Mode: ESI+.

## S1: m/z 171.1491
171.1492 0.79 [C9H19N2O+ (precursor)]; 111.0807 0.10 [C7H11O+ (C2H8N2 lost)]; 99.0808 0.29 [C6H11O+ (C3H8N2 lost)]; 89.0714 1.00 [C3H9N2O+ (C6H10 lost)]; 83.0860 0.24 [C6H11+ (C3H8N2O lost)]; 72.0450 0.86 [C3H6NO+ (C6H13N lost)]; 55.0550 0.09 [C4H7+]
Likely formula C9H18N2O ([M+H]+, ion C9H19N2O+). Confidence 0.88. tR 12.7 min.
Possible structures for C9H18N2O [M+H]+ (probability): 3-Cyclohexyl-1,1-dimethylurea, CN(C)C(=O)NC1CCCCC1: 27%; other: 73%

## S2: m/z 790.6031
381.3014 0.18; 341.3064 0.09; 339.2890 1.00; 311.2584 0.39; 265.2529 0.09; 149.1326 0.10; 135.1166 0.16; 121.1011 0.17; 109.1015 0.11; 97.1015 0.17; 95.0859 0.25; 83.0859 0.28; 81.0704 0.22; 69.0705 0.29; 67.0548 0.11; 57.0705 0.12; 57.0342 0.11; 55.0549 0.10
Small ions: 149.1326 C11H17+, 135.1166 C10H15+, 121.1011 C9H13+, 109.1015 C8H13+, 97.1015 C7H13+, 95.0859 C7H11+, 83.0859 C6H11+, 81.0704 C6H9+, 69.0705 C5H9+, 67.0548 C5H7+. No confident formula. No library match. tR 13.0 min.

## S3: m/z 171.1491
171.1492 0.93 [C9H19N2O+ (precursor)]; 111.0807 0.10 [C7H11O+ (C2H8N2 lost)]; 99.0808 0.29 [C6H11O+ (C3H8N2 lost)]; 89.0714 1.00 [C3H9N2O+ (C6H10 lost)]; 83.0861 0.24 [C6H11+ (C3H8N2O lost)]; 72.0450 0.96 [C3H6NO+ (C6H13N lost)]; 61.0403 0.04; 55.0549 0.10 [C4H7+]
Likely formula C9H18N2O ([M+H]+, ion C9H19N2O+). Confidence 0.88. tR 12.9 min.
Possible structures for C9H18N2O [M+H]+ (probability): 3-Cyclohexyl-1,1-dimethylurea, CN(C)C(=O)NC1CCCCC1: 27%; other: 73%

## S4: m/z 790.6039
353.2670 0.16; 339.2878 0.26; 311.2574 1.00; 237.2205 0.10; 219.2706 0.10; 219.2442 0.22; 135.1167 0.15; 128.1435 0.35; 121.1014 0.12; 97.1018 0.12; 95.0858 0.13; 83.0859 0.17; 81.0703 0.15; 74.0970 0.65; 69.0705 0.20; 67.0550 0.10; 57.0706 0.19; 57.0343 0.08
Small ions: 135.1167 C10H15+, 128.1435 C8H18N+, 121.1014 C9H13+, 97.1018 C7H13+, 95.0858 C7H11+, 83.0859 C6H11+, 81.0703 C6H9+, 74.0970 C4H12N+, 69.0705 C5H9+. No confident formula. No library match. tR 13.2 min.

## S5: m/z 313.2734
313.2733 0.49 [C19H37O3+ (precursor)]; 303.3350 0.10; 257.2469 0.07; 218.7466 0.43; 137.1329 0.06 [C10H17+]; 123.1161 0.06 [C9H15+]; 109.1017 0.10 [C8H13+]; 103.0755 0.06 [C5H11O2+]; 97.1014 0.12 [C7H13+]; 95.0858 0.29 [C7H11+]; 85.1016 0.34 [C6H13+]; 83.0861 0.22 [C6H11+]; 81.0702 0.22 [C6H9+]; 71.0861 0.76 [C5H11+]; 69.0705 0.18 [C5H9+]; 67.0547 0.15 [C5H7+]; 57.0705 1.00 [C4H9+]; 57.0342 0.29 [C3H5O+]
Likely the lipid MG 16:0 (C19H38O4, [M+H-H2O]+). Confidence 0.83. tR 13.2 min.

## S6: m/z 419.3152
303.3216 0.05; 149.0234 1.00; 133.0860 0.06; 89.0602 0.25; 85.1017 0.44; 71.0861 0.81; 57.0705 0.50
Small ions: 133.0860 C6H13O3+, 89.0602 C4H9O2+, 85.1017 C6H13+, 71.0861 C5H11+. Commonly read as 89.0602 (polyethylene glycol unit), though other structures fit. No confident formula. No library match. tR 12.9 min.

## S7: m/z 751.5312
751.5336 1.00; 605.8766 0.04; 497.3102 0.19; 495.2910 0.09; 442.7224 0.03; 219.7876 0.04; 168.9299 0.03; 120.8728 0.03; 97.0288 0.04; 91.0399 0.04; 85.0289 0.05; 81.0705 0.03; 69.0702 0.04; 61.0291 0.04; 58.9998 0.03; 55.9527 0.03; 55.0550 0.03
Small ions: 97.0288 C5H5O2+, 85.0289 C4H5O2+, 81.0705 C6H9+, 69.0702 C5H9+. No confident formula. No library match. tR 13.0 min.

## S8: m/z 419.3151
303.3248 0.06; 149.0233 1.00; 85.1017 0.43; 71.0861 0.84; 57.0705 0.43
Tentative formulas, best first: C26H43O4+ 0.83. Top candidate: [M+H]+ of C26H42O4. If C26H43O4+: fragments: 149.0233 C8H5O3+, 85.1017 C6H13+, 71.0861 C5H11+, 57.0705 C4H9+. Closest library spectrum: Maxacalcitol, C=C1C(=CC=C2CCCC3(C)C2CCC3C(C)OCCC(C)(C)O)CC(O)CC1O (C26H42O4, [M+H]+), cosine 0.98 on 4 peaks; too weak to name it. tR 13.1 min.

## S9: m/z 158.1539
158.1540 1.00 [C9H20NO+ (precursor)]; 113.0599 0.08; 102.0917 0.50 [C5H12NO+ (C4H8 lost)]; 85.1015 0.03 [C6H13+ (C3H7NO lost)]; 72.0814 0.08 [C4H10N+ (C5H10O lost)]; 71.0861 0.09 [C5H11+ (C4H9NO lost)]; 57.0706 0.22 [C4H9+]
Likely formula C9H19NO ([M+H]+, ion C9H20NO+). Confidence 0.80. tR 12.6 min.

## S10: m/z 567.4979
549.4892 0.23 [C35H65O4+ (H2O lost)]; 313.2737 1.00 [C19H37O3+]; 311.2575 0.66; 135.1167 0.15 [C10H15+]; 121.1014 0.19 [C9H13+]; 109.1014 0.31 [C8H13+]; 97.1017 0.28 [C7H13+]; 95.0860 0.56 [C7H11+]; 93.0701 0.15 [C7H9+]; 85.1016 0.29 [C6H13+]; 83.0861 0.51 [C6H11+]; 81.0704 0.49 [C6H9+]; 71.0861 0.62 [C5H11+]; 69.0704 0.60 [C5H9+]; 67.0549 0.31 [C5H7+]; 57.0706 0.79 [C4H9+]; 57.0341 0.19 [C3H5O+]; 55.0549 0.24 [C4H7+]
Likely formula C35H66O5 ([M+H]+, ion C35H67O5+). Class: Glycerolipids. Confidence 1.00. tR 12.6 min.

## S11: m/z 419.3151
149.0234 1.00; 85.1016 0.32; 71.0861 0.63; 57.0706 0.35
Small ions: 85.1016 C6H13+, 71.0861 C5H11+. No confident formula. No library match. tR 12.8 min.

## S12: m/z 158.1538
158.1538 1.00 [C9H20NO+ (precursor)]; 128.0705 0.02; 113.0599 0.08; 102.0916 0.50 [C5H12NO+ (C4H8 lost)]; 85.1015 0.06 [C6H13+ (C3H7NO lost)]; 72.0813 0.07 [C4H10N+ (C5H10O lost)]; 71.0861 0.09 [C5H11+ (C4H9NO lost)]; 57.0705 0.26 [C4H9+]
Likely formula C9H19NO ([M+H]+, ion C9H20NO+). Confidence 0.80. tR 12.9 min.

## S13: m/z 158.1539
158.1539 1.00 [C9H20NO+ (precursor)]; 113.0597 0.07; 102.0917 0.49 [C5H12NO+ (C4H8 lost)]; 85.1016 0.04 [C6H13+ (C3H7NO lost)]; 72.0813 0.07 [C4H10N+ (C5H10O lost)]; 71.0861 0.10 [C5H11+ (C4H9NO lost)]; 58.0657 0.02 [C3H8N+]; 57.0705 0.24 [C4H9+]
Likely formula C9H19NO ([M+H]+, ion C9H20NO+). Confidence 0.80. tR 13.1 min.

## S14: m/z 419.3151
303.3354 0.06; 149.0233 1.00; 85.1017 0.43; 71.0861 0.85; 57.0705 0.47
Small ions: 85.1017 C6H13+, 71.0861 C5H11+. No confident formula. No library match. tR 13.2 min.

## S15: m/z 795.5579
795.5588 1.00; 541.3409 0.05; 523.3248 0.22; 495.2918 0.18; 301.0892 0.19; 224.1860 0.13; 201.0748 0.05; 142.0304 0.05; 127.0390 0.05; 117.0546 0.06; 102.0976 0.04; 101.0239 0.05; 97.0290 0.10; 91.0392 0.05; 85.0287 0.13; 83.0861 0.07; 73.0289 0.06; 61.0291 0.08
Small ions: 127.0390 C6H7O3+, 117.0546 C5H9O3+, 101.0239 C4H5O3+, 97.0290 C5H5O2+, 91.0392 C3H7O3+, 85.0287 C4H5O2+, 83.0861 C6H11+, 73.0289 C3H5O2+. No confident formula. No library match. tR 13.1 min.

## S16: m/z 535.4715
535.4719 0.37 [C34H63O4+ (precursor)]; 135.1168 0.26 [C10H15+]; 123.1168 0.26 [C9H15+]; 121.1013 0.36 [C9H13+]; 109.1015 0.51 [C8H13+]; 107.0858 0.13 [C8H11+]; 97.1015 0.38 [C7H13+]; 95.0859 0.91 [C7H11+]; 93.0703 0.23 [C7H9+]; 85.1016 0.49 [C6H13+]; 83.0860 0.71 [C6H11+]; 81.0704 0.84 [C6H9+]; 79.0548 0.17 [C6H7+]; 71.0861 0.70 [C5H11+]; 69.0705 0.73 [C5H9+]; 67.0548 0.59 [C5H7+]; 57.0705 1.00 [C4H9+]; 55.0549 0.40 [C4H7+]
Likely formula C34H64O5 ([M+H-H2O]+, ion C34H63O4+). Class: Glycerolipids. Confidence 0.81. tR 12.9 min.

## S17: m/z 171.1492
171.1492 0.88 [C9H19N2O+ (precursor)]; 111.0805 0.10 [C7H11O+ (C2H8N2 lost)]; 99.0808 0.29 [C6H11O+ (C3H8N2 lost)]; 89.0714 1.00 [C3H9N2O+ (C6H10 lost)]; 83.0861 0.24 [C6H11+ (C3H8N2O lost)]; 72.0450 0.89 [C3H6NO+ (C6H13N lost)]; 55.0551 0.08 [C4H7+]
Likely formula C9H18N2O ([M+H]+, ion C9H19N2O+). Confidence 0.88. tR 12.6 min.
Possible structures for C9H18N2O [M+H]+ (probability): 3-Cyclohexyl-1,1-dimethylurea, CN(C)C(=O)NC1CCCCC1: 27%; other: 73%

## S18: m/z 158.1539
158.1539 1.00 [C9H20NO+ (precursor)]; 128.0707 0.02; 113.0599 0.07; 102.0917 0.51 [C5H12NO+ (C4H8 lost)]; 85.1016 0.04 [C6H13+ (C3H7NO lost)]; 72.0813 0.08 [C4H10N+ (C5H10O lost)]; 71.0861 0.09 [C5H11+ (C4H9NO lost)]; 58.0658 0.02 [C3H8N+]; 57.0705 0.23 [C4H9+]
Likely formula C9H19NO ([M+H]+, ion C9H20NO+). Confidence 0.81. tR 12.5 min.

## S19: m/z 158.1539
158.1539 1.00 [C9H20NO+ (precursor)]; 128.0706 0.02; 113.0600 0.06; 102.0917 0.50 [C5H12NO+ (C4H8 lost)]; 85.1017 0.04 [C6H13+ (C3H7NO lost)]; 72.0813 0.08 [C4H10N+ (C5H10O lost)]; 71.0861 0.08 [C5H11+ (C4H9NO lost)]; 57.0706 0.24 [C4H9+]
Likely formula C9H19NO ([M+H]+, ion C9H20NO+). Confidence 0.81. tR 13.2 min.

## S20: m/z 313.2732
313.2731 0.54 [C19H37O3+ (precursor)]; 257.2480 0.08 [C16H33O2+ (C3H4O lost)]; 123.1166 0.06 [C9H15+]; 109.1016 0.15 [C8H13+]; 103.0755 0.05 [C5H11O2+]; 97.1016 0.09 [C7H13+]; 95.0860 0.35 [C7H11+]; 89.0598 0.07; 85.1016 0.38 [C6H13+]; 83.0861 0.22 [C6H11+]; 81.0704 0.24 [C6H9+]; 71.0861 0.76 [C5H11+]; 69.0705 0.17 [C5H9+]; 67.0549 0.17 [C5H7+]; 57.0705 1.00 [C4H9+]; 57.0341 0.34 [C3H5O+]; 55.0549 0.09 [C4H7+]
Likely the lipid MG 16:0 (C19H38O4, [M+H-H2O]+). Confidence 0.84. tR 12.8 min.

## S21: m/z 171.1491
171.1491 0.96 [C9H19N2O+ (precursor)]; 111.0808 0.11 [C7H11O+ (C2H8N2 lost)]; 99.0808 0.28 [C6H11O+ (C3H8N2 lost)]; 89.0714 1.00 [C3H9N2O+ (C6H10 lost)]; 83.0861 0.21 [C6H11+ (C3H8N2O lost)]; 73.0402 0.04 [C2H5N2O+ (C7H14 lost)]; 72.0450 0.93 [C3H6NO+ (C6H13N lost)]; 55.0549 0.10 [C4H7+]
Likely formula C9H18N2O ([M+H]+, ion C9H19N2O+). Confidence 0.88. tR 13.0 min.
Possible structures for C9H18N2O [M+H]+ (probability): 3-Cyclohexyl-1,1-dimethylurea, CN(C)C(=O)NC1CCCCC1: 27%; other: 73%

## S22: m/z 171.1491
171.1491 0.91 [C9H19N2O+ (precursor)]; 111.0806 0.10 [C7H11O+ (C2H8N2 lost)]; 99.0807 0.27 [C6H11O+ (C3H8N2 lost)]; 89.0714 1.00 [C3H9N2O+ (C6H10 lost)]; 83.0860 0.24 [C6H11+ (C3H8N2O lost)]; 72.0450 0.91 [C3H6NO+ (C6H13N lost)]; 55.0549 0.10 [C4H7+]
Likely formula C9H18N2O ([M+H]+, ion C9H19N2O+). Confidence 0.88. tR 13.2 min.
Possible structures for C9H18N2O [M+H]+ (probability): 3-Cyclohexyl-1,1-dimethylurea, CN(C)C(=O)NC1CCCCC1: 27%; other: 73%

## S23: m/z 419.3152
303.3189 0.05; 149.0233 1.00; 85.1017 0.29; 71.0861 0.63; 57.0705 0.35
Small ions: 85.1017 C6H13+, 71.0861 C5H11+. No confident formula. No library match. tR 12.7 min.

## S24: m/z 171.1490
171.1490 0.88 [C9H19N2O+ (precursor)]; 111.0806 0.11 [C7H11O+ (C2H8N2 lost)]; 99.0807 0.28 [C6H11O+ (C3H8N2 lost)]; 89.0714 1.00 [C3H9N2O+ (C6H10 lost)]; 83.0860 0.25 [C6H11+ (C3H8N2O lost)]; 72.0449 0.90 [C3H6NO+ (C6H13N lost)]; 55.0549 0.10 [C4H7+]
Likely formula C9H18N2O ([M+H]+, ion C9H19N2O+). Confidence 0.88. tR 13.1 min.
Possible structures for C9H18N2O [M+H]+ (probability): 3-Cyclohexyl-1,1-dimethylurea, CN(C)C(=O)NC1CCCCC1: 27%; other: 73%

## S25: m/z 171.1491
171.1491 0.79 [C9H19N2O+ (precursor)]; 111.0808 0.09 [C7H11O+ (C2H8N2 lost)]; 99.0807 0.27 [C6H11O+ (C3H8N2 lost)]; 89.0714 1.00 [C3H9N2O+ (C6H10 lost)]; 83.0860 0.25 [C6H11+ (C3H8N2O lost)]; 72.0450 0.86 [C3H6NO+ (C6H13N lost)]; 55.0549 0.08 [C4H7+]
Likely formula C9H18N2O ([M+H]+, ion C9H19N2O+). Confidence 0.88. tR 13.1 min.
Possible structures for C9H18N2O [M+H]+ (probability): 3-Cyclohexyl-1,1-dimethylurea, CN(C)C(=O)NC1CCCCC1: 27%; other: 73%

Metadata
Organism or sample type: Synechococcus elongatus
Acquired on: Q Exactive HF
Preparation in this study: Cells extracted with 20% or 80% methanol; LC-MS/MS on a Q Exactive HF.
Run details: strain: PCC 7942; genotype: cutA deletion; extract: 20% methanol
Title: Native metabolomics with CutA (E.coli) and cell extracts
